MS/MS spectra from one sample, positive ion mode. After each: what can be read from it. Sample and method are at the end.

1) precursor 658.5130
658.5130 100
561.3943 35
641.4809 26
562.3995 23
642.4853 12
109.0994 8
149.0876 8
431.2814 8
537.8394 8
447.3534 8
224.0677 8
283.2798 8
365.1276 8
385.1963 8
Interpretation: The ion is C33H72NO11+. This scan alone may not settle the call. RT = 6.6 min

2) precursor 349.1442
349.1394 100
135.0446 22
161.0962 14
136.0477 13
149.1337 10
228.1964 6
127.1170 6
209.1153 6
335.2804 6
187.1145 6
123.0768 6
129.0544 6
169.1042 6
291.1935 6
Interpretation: Tentative composition C20H22NaO4+. Another ion of the same compound would help confirm this. RT = 6.3 min

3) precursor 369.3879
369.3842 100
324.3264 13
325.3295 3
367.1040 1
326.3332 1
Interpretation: [M+H]+ of C23H48N2O; probably Stearamidopropyl dimethylamine, CCCCCCCCCCCCCCCCCC(=O)NCCCN(C)C or a near isomer. Likely class: Fatty Acyls. RT = 6.3 min.
Ranked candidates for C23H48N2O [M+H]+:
  Stearamidopropyl dimethylamine, CCCCCCCCCCCCCCCCCC(=O)NCCCN(C)C (0.80)
  other (0.20)
Peak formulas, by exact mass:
  324.3264 C21H42NO+ (loss of C2H7N)
  369.3842 C23H49N2O+ precursor

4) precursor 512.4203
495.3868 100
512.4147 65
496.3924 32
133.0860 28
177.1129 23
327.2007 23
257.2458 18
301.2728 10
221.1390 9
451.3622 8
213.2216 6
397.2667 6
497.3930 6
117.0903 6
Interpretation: Tentatively Dodecylheptaglycol, CCCCCCCCCCCCOCCOCCOCCOCCOCCOCCOCCO or a related isomer (C26H54O8, [M+NH4]+). Likely class: Organooxygen compounds. RT = 6.6 min.
Ranked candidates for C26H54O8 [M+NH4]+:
  Dodecylheptaglycol, CCCCCCCCCCCCOCCOCCOCCOCCOCCOCCOCCO (0.42)
  other (0.58)
Peak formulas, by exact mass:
  117.0903 C6H13O2+
  133.0860 C6H13O3+
  177.1129 C8H17O4+
  213.2216 C14H29O+
  221.1390 C10H21O5+
  257.2458 C16H33O2+
  327.2007 C14H31O8+ (loss of C12H27N)
  451.3622 C24H51O7+ (loss of C2H7NO)
  495.3868 C26H55O8+ (loss of NH3)
  512.4147 C26H58NO8+ precursor

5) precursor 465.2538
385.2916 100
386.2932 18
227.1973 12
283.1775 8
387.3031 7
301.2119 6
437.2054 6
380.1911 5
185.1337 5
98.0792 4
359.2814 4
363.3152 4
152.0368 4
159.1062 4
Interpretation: Tentatively CCCCCCCCCCCCOCCOCCOCCOCCOP(=O)(O)O or a related isomer (C20H43O8P, [M+Na]+). Another ion of the same compound would help confirm this. RT = 6.3 min.
Peak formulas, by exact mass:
  227.1973 C14H27O2+
  359.2814 C20H39O5+ (loss of H4NaO3P)
  385.2916 C20H42NaO5+ (loss of HPO3)

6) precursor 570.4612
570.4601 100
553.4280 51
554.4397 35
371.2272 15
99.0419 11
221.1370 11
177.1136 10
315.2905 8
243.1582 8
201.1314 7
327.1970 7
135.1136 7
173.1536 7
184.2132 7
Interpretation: Tentative composition C29H64NO9+. This scan alone may not settle the call. RT = 6.6 min

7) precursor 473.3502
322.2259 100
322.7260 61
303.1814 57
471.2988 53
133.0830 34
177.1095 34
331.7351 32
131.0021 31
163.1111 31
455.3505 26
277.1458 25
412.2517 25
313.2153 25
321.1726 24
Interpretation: Tentative composition C26H49O7+. This scan alone may not settle the call. RT = 6.5 min

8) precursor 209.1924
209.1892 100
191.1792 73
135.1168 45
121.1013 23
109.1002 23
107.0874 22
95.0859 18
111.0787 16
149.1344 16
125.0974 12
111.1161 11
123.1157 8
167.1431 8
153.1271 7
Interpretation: C14H25O+; most likely C14H24O as [M+H]+. No structure assigned. RT = 6.5 min.
Peak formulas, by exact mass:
  95.0859 C7H11+ (loss of C7H14O)
  109.1002 C8H13+ (loss of C6H12O)
  111.0787 C7H11O+ (loss of C7H14)
  111.1161 C8H15+ (loss of C6H10O)
  121.1013 C9H13+ (loss of C5H12O)
  123.1157 C9H15+ (loss of C5H10O)
  135.1168 C10H15+ (loss of C4H10O)
  153.1271 C10H17O+ (loss of C4H8)
  167.1431 C11H19O+ (loss of C3H6)
  191.1792 C14H23+ (loss of H2O)
  209.1892 C14H25O+ precursor

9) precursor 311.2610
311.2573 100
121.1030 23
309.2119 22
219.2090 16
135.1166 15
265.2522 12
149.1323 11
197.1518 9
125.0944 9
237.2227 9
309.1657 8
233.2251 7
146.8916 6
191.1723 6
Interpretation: Tentative composition C19H35O3+. This scan alone may not settle the call. RT = 6.7 min

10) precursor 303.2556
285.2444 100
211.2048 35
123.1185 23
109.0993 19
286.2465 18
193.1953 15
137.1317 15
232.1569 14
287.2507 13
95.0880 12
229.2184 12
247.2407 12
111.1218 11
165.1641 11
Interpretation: Tentative composition C17H35O4+. RT = 6.4 min

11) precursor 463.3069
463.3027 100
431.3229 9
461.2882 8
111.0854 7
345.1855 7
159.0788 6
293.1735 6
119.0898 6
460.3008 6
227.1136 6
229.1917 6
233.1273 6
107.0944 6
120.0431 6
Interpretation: Tentative composition C25H44NaO6+. Another ion of the same compound would help confirm this. RT = 6.5 min

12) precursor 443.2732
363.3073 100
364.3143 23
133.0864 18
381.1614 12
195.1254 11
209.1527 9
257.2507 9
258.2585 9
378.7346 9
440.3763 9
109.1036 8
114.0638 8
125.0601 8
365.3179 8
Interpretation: Tentatively CCCCCCCCCCCCOCCOCCOCCOCCOP(=O)(O)O or a related isomer (C20H43O8P, [M+H]+). This scan alone may not settle the call. RT = 6.3 min.
Ranked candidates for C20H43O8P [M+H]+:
  CCCCCCCCCCCCOCCOCCOCCOCCOP(=O)(O)O (0.53)
  other (0.47)
Peak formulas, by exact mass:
  125.0601 C7H9O2+
  133.0864 C6H13O3+
  209.1527 C13H21O2+
  363.3073 C20H43O5+ (loss of HPO3)

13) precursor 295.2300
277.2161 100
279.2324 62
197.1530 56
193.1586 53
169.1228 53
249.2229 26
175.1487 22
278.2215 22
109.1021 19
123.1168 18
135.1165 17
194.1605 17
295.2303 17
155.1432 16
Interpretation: Tentative composition C18H31O3+. RT = 6.3 min.
Peak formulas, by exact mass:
  109.1021 C8H13+ (loss of C10H18O3)
  123.1168 C9H15+ (loss of C9H16O3)
  135.1165 C10H15+ (loss of C8H16O3)
  155.1432 C10H19O+ (loss of C8H12O2)
  169.1228 C10H17O2+ (loss of C8H14O)
  175.1487 C13H19+ (loss of C5H12O3)
  193.1586 C13H21O+ (loss of C5H10O2)
  197.1530 C12H21O2+ (loss of C6H10O)
  249.2229 C17H29O+ (loss of CH2O2)
  277.2161 C18H29O2+ (loss of H2O)

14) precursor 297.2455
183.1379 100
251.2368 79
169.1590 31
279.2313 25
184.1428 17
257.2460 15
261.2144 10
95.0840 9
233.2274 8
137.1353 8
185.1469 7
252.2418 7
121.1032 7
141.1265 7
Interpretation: C18H33O3+; most likely C18H32O3 as [M+H]+. No structure assigned. RT = 6.4 min.
Peak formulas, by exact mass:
  95.0840 C7H11+
  141.1265 C9H17O+ (loss of C9H16O2)
  169.1590 C11H21O+ (loss of C7H12O2)
  183.1379 C11H19O2+ (loss of C7H14O)
  233.2274 C17H29+ (loss of CH2O2 + H2O)
  251.2368 C17H31O+ (loss of CH2O2)
  279.2313 C18H31O2+ (loss of H2O)

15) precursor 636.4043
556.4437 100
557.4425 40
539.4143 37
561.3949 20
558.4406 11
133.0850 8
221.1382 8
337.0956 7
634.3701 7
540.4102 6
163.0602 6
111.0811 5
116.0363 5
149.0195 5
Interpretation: Tentative composition C28H62NO12S+. RT = 6.6 min

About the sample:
Sample origin: Homo sapiens
MS platform: maXis
Study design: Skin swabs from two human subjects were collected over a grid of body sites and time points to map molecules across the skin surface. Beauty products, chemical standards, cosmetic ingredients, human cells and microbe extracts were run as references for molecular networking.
Material: skin swab
Title: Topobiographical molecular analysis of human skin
